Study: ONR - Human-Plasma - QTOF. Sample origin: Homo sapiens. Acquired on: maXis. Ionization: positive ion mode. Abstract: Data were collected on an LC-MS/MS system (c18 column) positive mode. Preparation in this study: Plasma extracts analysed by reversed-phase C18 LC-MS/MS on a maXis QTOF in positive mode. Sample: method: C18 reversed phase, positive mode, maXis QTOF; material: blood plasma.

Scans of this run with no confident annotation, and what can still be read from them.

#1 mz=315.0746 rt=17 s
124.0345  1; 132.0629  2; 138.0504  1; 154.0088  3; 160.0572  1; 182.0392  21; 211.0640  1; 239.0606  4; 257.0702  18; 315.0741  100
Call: Tentative formulas, best first: C10H19O9S+ (score 0.11, explains 63%). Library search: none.

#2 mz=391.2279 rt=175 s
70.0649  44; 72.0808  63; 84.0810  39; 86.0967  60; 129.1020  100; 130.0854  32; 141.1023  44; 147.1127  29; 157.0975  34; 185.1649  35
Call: By mass alone: 157.0975 C7H13N2O2+, 147.1127 C6H15N2O2+, 141.1023 C7H13N2O+, 86.0967 C5H12N+, 84.0810 C5H10N+, 72.0808 C4H10N+, 70.0649 C4H8N+. Commonly read as 86.0967 (leucine or isoleucine immonium), 84.0810 (lysine or pipecolate immonium), 70.0649 (proline immonium), though other structures fit. No confident formula. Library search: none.

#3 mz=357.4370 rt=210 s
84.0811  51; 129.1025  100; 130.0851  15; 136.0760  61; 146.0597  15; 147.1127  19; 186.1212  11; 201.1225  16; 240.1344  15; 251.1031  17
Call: By mass alone: 147.1127 C6H15N2O2+, 136.0760 C8H10NO+, 129.1025 C6H13N2O+, 84.0811 C5H10N+. Commonly read as 136.0760 (tyrosine immonium), 84.0811 (lysine or pipecolate immonium), though other structures fit. No confident formula. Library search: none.

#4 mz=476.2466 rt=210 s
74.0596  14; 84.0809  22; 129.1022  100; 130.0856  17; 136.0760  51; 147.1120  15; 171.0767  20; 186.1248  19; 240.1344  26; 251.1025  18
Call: By mass alone: 171.0767 C7H11N2O3+, 136.0760 C8H10NO+, 129.1022 C6H13N2O+, 84.0809 C5H10N+, 74.0596 C3H8NO+. Commonly read as 136.0760 (tyrosine immonium), 84.0809 (lysine or pipecolate immonium), though other structures fit. No confident formula. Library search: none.

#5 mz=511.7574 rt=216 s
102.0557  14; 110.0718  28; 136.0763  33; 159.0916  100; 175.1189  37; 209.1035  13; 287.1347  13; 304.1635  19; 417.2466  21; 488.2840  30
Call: By mass alone: 159.0916 C10H11N2+, 136.0763 C8H10NO+, 102.0557 C4H8NO2+. Commonly read as 159.0916 (tryptophan immonium), 136.0763 (tyrosine immonium), though other structures fit. No confident formula. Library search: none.

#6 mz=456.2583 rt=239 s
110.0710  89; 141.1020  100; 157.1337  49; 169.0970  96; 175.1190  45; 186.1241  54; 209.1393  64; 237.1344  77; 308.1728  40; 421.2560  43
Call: By mass alone: 157.1337 C8H17N2O+, 110.0710 C5H8N3+. Commonly read as 110.0710 (histidine immonium), though other structures fit. No confident formula. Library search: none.

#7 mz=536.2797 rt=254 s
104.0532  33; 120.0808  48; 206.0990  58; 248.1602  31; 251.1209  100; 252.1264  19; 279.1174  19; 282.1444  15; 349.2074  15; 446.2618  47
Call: By mass alone: 120.0808 C8H10N+. Commonly read as 120.0808 (phenylalanine immonium), though other structures fit. Tentative formulas, best first: C27H42N3O6S+ (score 0.29, explains 93%). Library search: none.

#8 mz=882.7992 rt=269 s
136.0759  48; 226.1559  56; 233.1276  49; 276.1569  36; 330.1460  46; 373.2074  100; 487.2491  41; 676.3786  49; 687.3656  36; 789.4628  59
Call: By mass alone: 136.0759 C8H10NO+. Commonly read as 136.0759 (tyrosine immonium), though other structures fit. No confident formula. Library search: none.

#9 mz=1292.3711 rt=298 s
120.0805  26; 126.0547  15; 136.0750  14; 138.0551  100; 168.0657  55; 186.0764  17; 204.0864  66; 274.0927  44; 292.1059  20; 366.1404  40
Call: By mass alone: 168.0657 C8H10NO3+, 138.0551 C7H8NO2+, 120.0805 C8H10N+. Commonly read as 120.0805 (phenylalanine immonium), though other structures fit. No confident formula. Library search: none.

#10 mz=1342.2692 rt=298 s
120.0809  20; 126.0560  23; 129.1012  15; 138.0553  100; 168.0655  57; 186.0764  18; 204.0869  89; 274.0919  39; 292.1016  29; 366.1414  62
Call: By mass alone: 138.0553 C7H8NO2+, 120.0809 C8H10N+. Commonly read as 120.0809 (phenylalanine immonium), though other structures fit. No confident formula. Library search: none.

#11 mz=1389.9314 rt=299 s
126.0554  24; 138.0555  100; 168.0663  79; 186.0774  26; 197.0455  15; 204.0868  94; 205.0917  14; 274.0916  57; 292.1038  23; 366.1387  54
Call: By mass alone: 168.0663 C8H10NO3+, 138.0555 C7H8NO2+, 126.0554 C6H8NO2+. No confident formula. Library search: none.

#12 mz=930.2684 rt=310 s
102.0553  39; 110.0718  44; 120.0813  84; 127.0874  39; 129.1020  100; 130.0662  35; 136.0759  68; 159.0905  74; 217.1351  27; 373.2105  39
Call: By mass alone: 136.0759 C8H10NO+, 127.0874 C6H11N2O+, 120.0813 C8H10N+, 102.0553 C4H8NO2+. Commonly read as 136.0759 (tyrosine immonium), 120.0813 (phenylalanine immonium), though other structures fit. No confident formula. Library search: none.

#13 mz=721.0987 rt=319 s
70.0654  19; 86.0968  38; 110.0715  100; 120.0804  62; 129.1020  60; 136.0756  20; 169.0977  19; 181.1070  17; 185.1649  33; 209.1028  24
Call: By mass alone: 120.0804 C8H10N+, 86.0968 C5H12N+, 70.0654 C4H8N+. Commonly read as 120.0804 (phenylalanine immonium), 86.0968 (leucine or isoleucine immonium), 70.0654 (proline immonium), though other structures fit. No confident formula. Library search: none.

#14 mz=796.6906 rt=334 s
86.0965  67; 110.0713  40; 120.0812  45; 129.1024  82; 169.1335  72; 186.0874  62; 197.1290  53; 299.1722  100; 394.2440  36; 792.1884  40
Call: By mass alone: 129.1024 C6H13N2O+, 120.0812 C8H10N+, 110.0713 C5H8N3+, 86.0965 C5H12N+. Commonly read as 120.0812 (phenylalanine immonium), 110.0713 (histidine immonium), 86.0965 (leucine or isoleucine immonium), though other structures fit. No confident formula. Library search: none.

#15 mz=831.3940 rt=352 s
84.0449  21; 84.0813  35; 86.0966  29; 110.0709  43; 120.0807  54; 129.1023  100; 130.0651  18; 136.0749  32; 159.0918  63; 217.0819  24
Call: By mass alone: 159.0918 C10H11N2+, 130.0651 C9H8N+, 129.1023 C6H13N2O+, 120.0807 C8H10N+, 110.0709 C5H8N3+, 86.0966 C5H12N+, 84.0813 C5H10N+, 84.0449 C4H6NO+. Commonly read as 159.0918 (tryptophan immonium), 130.0651 (indole methylene), 120.0807 (phenylalanine immonium), though other structures fit. No confident formula. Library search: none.

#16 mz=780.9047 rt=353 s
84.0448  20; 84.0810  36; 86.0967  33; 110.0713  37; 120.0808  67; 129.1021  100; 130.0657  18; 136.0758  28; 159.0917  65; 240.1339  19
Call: By mass alone: 159.0917 C10H11N2+, 136.0758 C8H10NO+, 130.0657 C9H8N+, 120.0808 C8H10N+, 110.0713 C5H8N3+, 86.0967 C5H12N+, 84.0810 C5H10N+, 84.0448 C4H6NO+. Commonly read as 159.0917 (tryptophan immonium), 136.0758 (tyrosine immonium), 130.0657 (indole methylene), though other structures fit. No confident formula. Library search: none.

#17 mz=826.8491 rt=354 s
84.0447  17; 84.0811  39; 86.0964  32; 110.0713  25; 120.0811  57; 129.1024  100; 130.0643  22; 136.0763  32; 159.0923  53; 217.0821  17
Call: By mass alone: 159.0923 C10H11N2+, 136.0763 C8H10NO+, 129.1024 C6H13N2O+, 120.0811 C8H10N+, 110.0713 C5H8N3+, 86.0964 C5H12N+, 84.0811 C5H10N+, 84.0447 C4H6NO+. Commonly read as 159.0923 (tryptophan immonium), 136.0763 (tyrosine immonium), 120.0811 (phenylalanine immonium), though other structures fit. No confident formula. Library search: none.

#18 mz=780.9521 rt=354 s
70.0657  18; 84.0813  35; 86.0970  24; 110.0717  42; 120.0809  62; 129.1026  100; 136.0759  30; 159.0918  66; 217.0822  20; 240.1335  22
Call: By mass alone: 159.0918 C10H11N2+, 136.0759 C8H10NO+, 129.1026 C6H13N2O+, 120.0809 C8H10N+, 86.0970 C5H12N+, 84.0813 C5H10N+, 70.0657 C4H8N+. Commonly read as 159.0918 (tryptophan immonium), 136.0759 (tyrosine immonium), 120.0809 (phenylalanine immonium), though other structures fit. No confident formula. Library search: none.

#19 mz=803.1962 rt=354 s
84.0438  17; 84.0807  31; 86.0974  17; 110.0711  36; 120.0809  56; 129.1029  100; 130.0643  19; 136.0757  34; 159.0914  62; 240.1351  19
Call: By mass alone: 159.0914 C10H11N2+, 136.0757 C8H10NO+, 129.1029 C6H13N2O+, 120.0809 C8H10N+, 110.0711 C5H8N3+, 84.0807 C5H10N+, 84.0438 C4H6NO+. Commonly read as 159.0914 (tryptophan immonium), 136.0757 (tyrosine immonium), 120.0809 (phenylalanine immonium), though other structures fit. No confident formula. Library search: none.

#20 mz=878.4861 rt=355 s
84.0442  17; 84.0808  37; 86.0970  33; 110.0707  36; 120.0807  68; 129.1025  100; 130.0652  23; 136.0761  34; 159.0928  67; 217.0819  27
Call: By mass alone: 136.0761 C8H10NO+, 130.0652 C9H8N+, 129.1025 C6H13N2O+, 120.0807 C8H10N+, 110.0707 C5H8N3+, 86.0970 C5H12N+, 84.0808 C5H10N+, 84.0442 C4H6NO+. Commonly read as 136.0761 (tyrosine immonium), 130.0652 (indole methylene), 120.0807 (phenylalanine immonium), though other structures fit. No confident formula. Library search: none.

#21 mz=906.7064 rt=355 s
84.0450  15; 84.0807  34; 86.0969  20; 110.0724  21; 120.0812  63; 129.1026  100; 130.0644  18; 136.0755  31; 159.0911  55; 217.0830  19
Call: By mass alone: 159.0911 C10H11N2+, 130.0644 C9H8N+, 129.1026 C6H13N2O+, 120.0812 C8H10N+, 86.0969 C5H12N+, 84.0807 C5H10N+, 84.0450 C4H6NO+. Commonly read as 159.0911 (tryptophan immonium), 130.0644 (indole methylene), 120.0812 (phenylalanine immonium), though other structures fit. No confident formula. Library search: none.

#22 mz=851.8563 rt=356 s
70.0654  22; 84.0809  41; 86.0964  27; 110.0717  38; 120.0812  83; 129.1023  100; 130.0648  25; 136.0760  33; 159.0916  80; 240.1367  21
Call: By mass alone: 159.0916 C10H11N2+, 136.0760 C8H10NO+, 130.0648 C9H8N+, 129.1023 C6H13N2O+, 120.0812 C8H10N+, 86.0964 C5H12N+, 84.0809 C5H10N+, 70.0654 C4H8N+. Commonly read as 159.0916 (tryptophan immonium), 136.0760 (tyrosine immonium), 130.0648 (indole methylene), though other structures fit. No confident formula. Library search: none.

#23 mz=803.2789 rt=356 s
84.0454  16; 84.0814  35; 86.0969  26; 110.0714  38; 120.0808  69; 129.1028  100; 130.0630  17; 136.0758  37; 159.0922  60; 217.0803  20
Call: By mass alone: 159.0922 C10H11N2+, 136.0758 C8H10NO+, 129.1028 C6H13N2O+, 120.0808 C8H10N+, 110.0714 C5H8N3+, 86.0969 C5H12N+, 84.0814 C5H10N+. Commonly read as 159.0922 (tryptophan immonium), 136.0758 (tyrosine immonium), 120.0808 (phenylalanine immonium), though other structures fit. No confident formula. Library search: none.

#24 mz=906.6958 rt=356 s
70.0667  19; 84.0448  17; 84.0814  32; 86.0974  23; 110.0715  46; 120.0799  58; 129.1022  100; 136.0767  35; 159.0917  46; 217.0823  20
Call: By mass alone: 159.0917 C10H11N2+, 129.1022 C6H13N2O+, 110.0715 C5H8N3+, 84.0814 C5H10N+, 84.0448 C4H6NO+. Commonly read as 159.0917 (tryptophan immonium), 110.0715 (histidine immonium), 84.0814 (lysine or pipecolate immonium), though other structures fit. No confident formula. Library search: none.

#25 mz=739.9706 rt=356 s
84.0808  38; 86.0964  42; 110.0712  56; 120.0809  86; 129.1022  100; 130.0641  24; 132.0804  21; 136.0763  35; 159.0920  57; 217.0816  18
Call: By mass alone: 159.0920 C10H11N2+, 136.0763 C8H10NO+, 132.0804 C9H10N+, 120.0809 C8H10N+, 110.0712 C5H8N3+, 86.0964 C5H12N+, 84.0808 C5H10N+. Commonly read as 159.0920 (tryptophan immonium), 136.0763 (tyrosine immonium), 120.0809 (phenylalanine immonium), though other structures fit. No confident formula. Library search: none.

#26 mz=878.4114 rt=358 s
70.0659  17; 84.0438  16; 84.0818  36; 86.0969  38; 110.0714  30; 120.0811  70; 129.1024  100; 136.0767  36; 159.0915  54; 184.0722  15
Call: By mass alone: 159.0915 C10H11N2+, 129.1024 C6H13N2O+, 120.0811 C8H10N+, 110.0714 C5H8N3+, 86.0969 C5H12N+, 84.0438 C4H6NO+, 70.0659 C4H8N+. Commonly read as 159.0915 (tryptophan immonium), 120.0811 (phenylalanine immonium), 110.0714 (histidine immonium), though other structures fit. No confident formula. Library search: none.

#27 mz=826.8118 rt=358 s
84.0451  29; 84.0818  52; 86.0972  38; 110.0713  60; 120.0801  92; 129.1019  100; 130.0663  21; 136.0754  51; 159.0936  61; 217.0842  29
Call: By mass alone: 120.0801 C8H10N+, 110.0713 C5H8N3+, 86.0972 C5H12N+, 84.0451 C4H6NO+. Commonly read as 120.0801 (phenylalanine immonium), 110.0713 (histidine immonium), 84.0451 (glutamate or glutamine fragment), though other structures fit. No confident formula. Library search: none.

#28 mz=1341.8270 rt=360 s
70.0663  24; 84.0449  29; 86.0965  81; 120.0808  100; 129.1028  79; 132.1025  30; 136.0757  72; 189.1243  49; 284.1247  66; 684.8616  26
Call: By mass alone: 136.0757 C8H10NO+, 132.1025 C6H14NO2+, 129.1028 C6H13N2O+, 120.0808 C8H10N+, 86.0965 C5H12N+, 84.0449 C4H6NO+. Commonly read as 136.0757 (tyrosine immonium), 120.0808 (phenylalanine immonium), 86.0965 (leucine or isoleucine immonium), though other structures fit. No confident formula. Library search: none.

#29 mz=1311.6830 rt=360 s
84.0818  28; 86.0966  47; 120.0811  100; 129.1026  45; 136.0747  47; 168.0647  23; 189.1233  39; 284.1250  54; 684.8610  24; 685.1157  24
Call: By mass alone: 129.1026 C6H13N2O+, 120.0811 C8H10N+, 86.0966 C5H12N+. Commonly read as 120.0811 (phenylalanine immonium), 86.0966 (leucine or isoleucine immonium), though other structures fit. No confident formula. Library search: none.

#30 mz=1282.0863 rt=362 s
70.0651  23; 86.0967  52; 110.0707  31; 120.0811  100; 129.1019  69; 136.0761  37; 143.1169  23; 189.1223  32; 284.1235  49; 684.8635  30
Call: By mass alone: 136.0761 C8H10NO+, 120.0811 C8H10N+, 110.0707 C5H8N3+, 86.0967 C5H12N+, 70.0651 C4H8N+. Commonly read as 136.0761 (tyrosine immonium), 120.0811 (phenylalanine immonium), 110.0707 (histidine immonium), though other structures fit. No confident formula. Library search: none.
